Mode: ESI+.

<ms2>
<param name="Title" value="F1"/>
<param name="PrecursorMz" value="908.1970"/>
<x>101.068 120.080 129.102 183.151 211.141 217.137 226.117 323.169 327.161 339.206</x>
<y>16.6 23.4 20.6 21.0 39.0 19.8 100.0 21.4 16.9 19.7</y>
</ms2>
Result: Low-mass fragments fit 120.080 C8H10N+. Retention time: 325 s.

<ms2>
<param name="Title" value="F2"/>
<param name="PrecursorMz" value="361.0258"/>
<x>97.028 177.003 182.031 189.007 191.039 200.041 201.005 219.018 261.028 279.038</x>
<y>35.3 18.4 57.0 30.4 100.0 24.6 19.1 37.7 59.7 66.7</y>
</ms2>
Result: Reads as calcium adduct ion (CaC15H14N2O4Cl+). Estimated probability 0.60. Retention time: 13 s.

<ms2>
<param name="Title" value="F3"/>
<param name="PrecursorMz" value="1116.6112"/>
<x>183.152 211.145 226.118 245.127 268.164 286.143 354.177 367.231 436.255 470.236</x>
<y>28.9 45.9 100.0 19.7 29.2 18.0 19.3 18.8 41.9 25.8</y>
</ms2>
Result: No annotation. Retention time: 308 s.

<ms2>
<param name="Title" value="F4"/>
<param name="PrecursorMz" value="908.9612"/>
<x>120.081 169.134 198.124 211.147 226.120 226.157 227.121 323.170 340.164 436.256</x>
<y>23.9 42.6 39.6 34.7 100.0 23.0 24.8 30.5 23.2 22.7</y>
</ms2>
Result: Low-mass fragments fit 169.134 C9H17N2O+, 120.081 C8H10N+. Retention time: 320 s.

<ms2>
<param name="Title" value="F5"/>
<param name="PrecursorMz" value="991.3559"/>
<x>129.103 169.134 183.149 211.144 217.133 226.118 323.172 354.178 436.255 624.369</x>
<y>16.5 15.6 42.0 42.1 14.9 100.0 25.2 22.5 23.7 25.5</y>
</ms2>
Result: Low-mass fragments fit 169.134 C9H17N2O+, 129.103 C6H13N2O+. Retention time: 298 s.

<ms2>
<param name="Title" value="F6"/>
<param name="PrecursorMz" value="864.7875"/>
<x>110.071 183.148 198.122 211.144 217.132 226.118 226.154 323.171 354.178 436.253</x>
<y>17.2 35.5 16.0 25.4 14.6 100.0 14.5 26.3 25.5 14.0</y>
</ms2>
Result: No confident match or formula. Retention time: 299 s.

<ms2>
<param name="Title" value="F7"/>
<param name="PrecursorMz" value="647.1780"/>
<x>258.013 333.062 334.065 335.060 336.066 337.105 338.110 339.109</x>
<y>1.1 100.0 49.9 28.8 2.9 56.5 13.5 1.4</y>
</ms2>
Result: Formula candidates: C22H35N2O20+, score 0.12. Retention time: 230 s.

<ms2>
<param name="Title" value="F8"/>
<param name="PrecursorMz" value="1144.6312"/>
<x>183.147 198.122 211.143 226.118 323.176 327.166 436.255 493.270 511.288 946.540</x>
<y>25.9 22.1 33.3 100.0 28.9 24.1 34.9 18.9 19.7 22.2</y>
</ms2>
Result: Not annotated. Retention time: 296 s.

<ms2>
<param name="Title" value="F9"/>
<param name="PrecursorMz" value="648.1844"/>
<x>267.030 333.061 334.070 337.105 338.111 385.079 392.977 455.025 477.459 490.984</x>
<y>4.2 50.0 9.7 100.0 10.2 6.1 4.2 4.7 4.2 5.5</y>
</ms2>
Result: Formula candidates: C35H31NNaO10+, score 0.10. Retention time: 235 s.

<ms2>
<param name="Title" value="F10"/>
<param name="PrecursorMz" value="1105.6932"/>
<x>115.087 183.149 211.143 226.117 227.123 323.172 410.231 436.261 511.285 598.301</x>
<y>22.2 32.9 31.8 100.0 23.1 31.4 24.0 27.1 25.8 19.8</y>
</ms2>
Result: Low-mass fragments fit 115.087 C5H11N2O+. Retention time: 302 s.

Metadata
Organism or sample type: Homo sapiens
MS platform: maXis
Extract: methanol-water (4:1)
Method: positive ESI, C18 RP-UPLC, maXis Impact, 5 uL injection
Material: breast milk
Clinical group: healthy
Accession: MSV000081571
